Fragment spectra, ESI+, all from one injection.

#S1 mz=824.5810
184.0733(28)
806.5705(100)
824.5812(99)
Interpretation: A weak lead: PC O-38:6;O2, C46H82NO9P, [M+H]+. RT = 272 s.
Peak assignments: 184.0733 = C5H15NO4P+; 806.5705 = C46H81NO8P+ loss of H2O; 824.5812 = C46H83NO9P+ (precursor)

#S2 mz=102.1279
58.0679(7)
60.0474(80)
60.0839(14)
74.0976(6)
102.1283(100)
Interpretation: Best ion formula, uncertain: C6H16N+. RT = 298 s

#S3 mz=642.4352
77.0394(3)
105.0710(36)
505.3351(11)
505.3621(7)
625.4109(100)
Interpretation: Best ion formula, uncertain: C38H60NO7+. RT = 296 s.
Possible structures for C38H56O7 [M+NH4]+ (probability): CCCCCCCCCCCCCCCC(=O)OCC(O)C1OC(c2ccc(C)cc2)OC2COC(c3ccc(C)cc3)OC21 (in silico) 10%; not listed 90%
Peak assignments: 105.0710 = C8H9+; 625.4109 = C38H57O7+ loss of NH3

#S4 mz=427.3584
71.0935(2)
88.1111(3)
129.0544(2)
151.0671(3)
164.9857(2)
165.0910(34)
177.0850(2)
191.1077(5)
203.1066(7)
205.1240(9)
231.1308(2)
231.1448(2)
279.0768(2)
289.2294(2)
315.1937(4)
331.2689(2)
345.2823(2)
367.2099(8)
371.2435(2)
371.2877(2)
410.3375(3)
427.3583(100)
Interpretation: C29H47O2+; most likely C29H46O2 as [M+H]+. No structure assigned. Class: Prenol lipids. RT = 291 s.
Possible structures for C29H46O2 [M+H]+ (probability): CC(C)=CCCC(C)=CCCC(C)CCCC1(C)CCc2c(C)c(O)c(C)c(C)c2O1 30%; Cc1c(C)c2c(c(C)c1O)CCC(C)(CCCC(C)CC=CC(C)C=CCC(C)C)O2 16%; not listed 54%
Peak assignments: 165.0910 = C10H13O2+; 191.1077 = C12H15O2+; 203.1066 = C13H15O2+; 205.1240 = C13H17O2+; 427.3583 = C29H47O2+ (precursor)

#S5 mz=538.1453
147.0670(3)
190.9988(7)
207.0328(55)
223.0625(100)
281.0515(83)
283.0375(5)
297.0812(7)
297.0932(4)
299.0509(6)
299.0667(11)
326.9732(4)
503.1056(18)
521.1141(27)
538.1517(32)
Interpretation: Reads as siloxane background ion. RT = 260 s

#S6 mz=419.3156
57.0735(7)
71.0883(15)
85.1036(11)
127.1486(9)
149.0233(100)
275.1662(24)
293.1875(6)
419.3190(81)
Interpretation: Likely Diisononyl phthalate, CC(C)CCCCCCOC(=O)c1ccccc1C(=O)OCCCCCCC(C)C or a close isomer (C26H42O4, [M+H]+). Class: Benzene and substituted derivatives. RT = 292 s.
Possible structures for C26H42O4 [M+H]+ (probability): Diisononyl phthalate, CC(C)CCCCCCOC(=O)c1ccccc1C(=O)OCCCCCCC(C)C 76%; Bis(3,5,5-trimethylhexyl) phthalate, CC(CCOC(=O)c1ccccc1C(=O)OCCC(C)CC(C)(C)C)CC(C)(C)C 8%; not listed 16%
Peak assignments: 127.1486 = C9H19+; 149.0233 = C8H5O3+; 275.1662 = C17H23O3+ loss of C9H20O; 419.3190 = C26H43O4+ (precursor)

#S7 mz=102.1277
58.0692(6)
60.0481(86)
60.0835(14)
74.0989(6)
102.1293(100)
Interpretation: Best ion formula, uncertain: C6H16N+. RT = 267 s

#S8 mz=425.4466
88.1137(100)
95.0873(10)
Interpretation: Best ion formula, uncertain: C27H57N2O+. This scan alone may not settle the call. RT = 268 s

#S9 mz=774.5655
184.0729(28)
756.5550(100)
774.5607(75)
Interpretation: Likely the lipid PC 34:2;O (C42H80NO9P, [M+H]+). RT = 261 s.
Peak assignments: 184.0729 = C5H15NO4P+; 756.5550 = C42H79NO8P+ loss of H2O; 774.5607 = C42H81NO9P+ (precursor)

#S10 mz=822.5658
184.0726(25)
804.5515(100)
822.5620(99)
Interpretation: Likely the lipid PC 38:6;O (C46H80NO9P, [M+H]+). RT = 261 s.
Peak assignments: 184.0726 = C5H15NO4P+; 804.5515 = C46H79NO8P+ loss of H2O; 822.5620 = C46H81NO9P+ (precursor)

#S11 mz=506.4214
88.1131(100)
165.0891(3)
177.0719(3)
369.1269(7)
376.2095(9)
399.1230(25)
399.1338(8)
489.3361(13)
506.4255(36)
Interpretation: Low-mass fragments fit 88.1131 C5H14N+. Formula candidates: C31H56NO4+ (31% of fragment height). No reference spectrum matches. RT = 293 s

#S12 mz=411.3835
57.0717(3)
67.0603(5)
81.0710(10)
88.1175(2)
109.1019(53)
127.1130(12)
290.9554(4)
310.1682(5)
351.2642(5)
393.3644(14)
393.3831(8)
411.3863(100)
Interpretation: Best ion formula, uncertain: C26H51O3+. This ion alone may not settle the call. RT = 272 s.
Peak assignments: 81.0710 = C6H9+; 109.1019 = C8H13+; 127.1130 = C8H15O+; 411.3863 = C26H51O3+ (precursor)

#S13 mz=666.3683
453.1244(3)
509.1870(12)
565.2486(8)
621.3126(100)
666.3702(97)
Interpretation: Losses from the precursor: C2H7N to 621.3126. Formula candidates: C31H56NO14+ (95% of fragment height). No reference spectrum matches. RT = 283 s

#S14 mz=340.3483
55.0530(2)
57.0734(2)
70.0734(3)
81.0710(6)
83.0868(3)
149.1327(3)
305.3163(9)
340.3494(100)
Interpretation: Low-mass fragments fit 83.0868 C6H11+, 81.0710 C6H9+. Formula: undetermined. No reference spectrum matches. RT = 267 s

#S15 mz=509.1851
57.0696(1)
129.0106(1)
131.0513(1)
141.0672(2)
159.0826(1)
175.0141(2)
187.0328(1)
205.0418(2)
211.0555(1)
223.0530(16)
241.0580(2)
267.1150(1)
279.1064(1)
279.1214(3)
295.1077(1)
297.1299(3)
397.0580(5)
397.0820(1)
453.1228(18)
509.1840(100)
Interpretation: Reads as metal adduct ion. RT = 277 s

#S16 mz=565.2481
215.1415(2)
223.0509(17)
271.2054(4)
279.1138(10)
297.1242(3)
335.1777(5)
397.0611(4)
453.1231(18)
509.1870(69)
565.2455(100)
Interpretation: Best ion formula, uncertain: C29H43O7P2+. RT = 278 s.
Peak assignments: 271.2054 = C19H27O+; 297.1242 = C15H22O4P+; 397.0611 = C17H19O7P2+ loss of C12H24; 453.1231 = C21H27O7P2+ loss of C8H16; 509.1870 = C25H35O7P2+ loss of C4H8; 565.2455 = C29H43O7P2+ (precursor)

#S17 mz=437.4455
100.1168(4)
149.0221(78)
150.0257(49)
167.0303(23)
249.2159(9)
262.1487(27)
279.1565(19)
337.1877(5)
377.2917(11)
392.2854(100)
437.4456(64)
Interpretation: Best ion formula, uncertain: C28H57N2O+. This scan alone may not settle the call. RT = 269 s

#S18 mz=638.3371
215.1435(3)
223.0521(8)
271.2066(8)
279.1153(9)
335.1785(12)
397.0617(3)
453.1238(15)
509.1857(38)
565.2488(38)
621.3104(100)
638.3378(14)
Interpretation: Best ion formula, uncertain: C33H54NO7P2+. RT = 283 s.
Possible structures for C33H50O7P2 [M+NH4]+ (probability): CC(C)(C)c1ccc(OP2OCC3(CO2)COP(=O)(Oc2ccc(C(C)(C)C)cc2C(C)(C)C)OC3)c(C(C)(C)C)c1 38%; not listed 62%
Peak assignments: 223.0521 = C11H12O3P+; 271.2066 = C19H27O+; 279.1153 = C15H20O3P+; 453.1238 = C21H27O7P2+ loss of C12H27N; 509.1857 = C25H35O7P2+ loss of C8H19N; 565.2488 = C29H43O7P2+ loss of C4H11N; 621.3104 = C33H51O7P2+ loss of NH3; 638.3378 = C33H54NO7P2+ (precursor)

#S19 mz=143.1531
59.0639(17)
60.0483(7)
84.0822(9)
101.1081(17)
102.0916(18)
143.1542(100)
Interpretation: Best ion formula, uncertain: C8H19N2+. The call may need more than this one scan. RT = 300 s

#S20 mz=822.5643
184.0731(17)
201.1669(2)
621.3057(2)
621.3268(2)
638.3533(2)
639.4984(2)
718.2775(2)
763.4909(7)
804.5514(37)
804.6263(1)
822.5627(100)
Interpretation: Likely the lipid PC 38:6;O (C46H80NO9P, [M+H]+). RT = 281 s.
Peak assignments: 184.0731 = C5H15NO4P+; 763.4909 = C43H72O9P+ loss of C3H9N; 804.5514 = C46H79NO8P+ loss of H2O; 822.5627 = C46H81NO9P+ (precursor)

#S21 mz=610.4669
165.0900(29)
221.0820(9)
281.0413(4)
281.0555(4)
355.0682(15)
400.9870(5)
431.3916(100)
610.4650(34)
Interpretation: C35H64NO7+; most likely C35H60O7 as [M+NH4]+. No structure assigned. RT = 296 s.
Possible structures for C35H60O7 [M+NH4]+ (probability): Cc1c(C)c2c(c(C)c1OC1OC(CO)C(O)C(O)C1O)CCC(C)(CCCC(C)CCCC(C)CCCC(C)C)O2 46%; Cc1c(C)c2c(c(C)c1OC1OC(C(O)CO)C(O)C1O)CCC(C)(CCCC(C)CCCC(C)CCCC(C)C)O2 5%; Cc1c(C)c2c(c(C)c1OC(=O)OCC(O)C(C)(O)CO)CCC(C)(CCCC(C)CCCC(C)CCCC(C)C)O2 3%; not listed 46%
Peak assignments: 221.0820 = C12H13O4+; 431.3916 = C29H51O2+ loss of C6H13NO5; 610.4650 = C35H64NO7+ (precursor)

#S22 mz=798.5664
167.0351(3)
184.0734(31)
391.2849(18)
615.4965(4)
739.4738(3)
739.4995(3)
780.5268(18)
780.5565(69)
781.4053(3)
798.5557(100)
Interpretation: C44H81NO9P+; most likely C44H80NO9P as [M+H]+. No structure assigned. Class: Glycerophospholipids. RT = 259 s.
Peak assignments: 184.0734 = C5H15NO4P+; 391.2849 = C24H39O4+; 615.4965 = C39H67O5+ loss of C5H14NO4P; 780.5268 = C44H77O9P+•; 780.5565 = C44H79NO8P+ loss of H2O

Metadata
Run type: pooled QC
Method: positive ion mode
Data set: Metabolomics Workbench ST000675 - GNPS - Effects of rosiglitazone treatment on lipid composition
Tags: Metabolomics Workbench, ST000675, MS analysis
MassIVE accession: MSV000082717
